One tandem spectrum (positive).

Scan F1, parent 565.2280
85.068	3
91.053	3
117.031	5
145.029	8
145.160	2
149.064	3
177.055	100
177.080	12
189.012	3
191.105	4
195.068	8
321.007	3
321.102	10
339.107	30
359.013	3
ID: Tentative composition C28H37O12+. (p = 0.76). tR 3.4 min.
Peak formulas, by exact mass: m/z 339.107 C16H19O8+ | m/z 321.102 C9H21O12+ | m/z 177.055 C10H9O3+ | m/z 145.029 C9H5O2+
Chance of each structure for C28H36O12 [M+H]+: 12% COc1cc(C=CC(=O)OCC2OC(OCCC=CCC3C(=O)CCC3CC(=O)O)C(O)C(O)C2O)ccc1O | 88% not listed

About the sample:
Sample origin: Rosmarinus officinalis
MS platform: Maxis II qTOF
Setting: plant zone 6
Material: leaf
Method: Maxis II qTOF
Title: Rosmarinus officinalis - Rosemary plant - 3D molecular cartography
Accession: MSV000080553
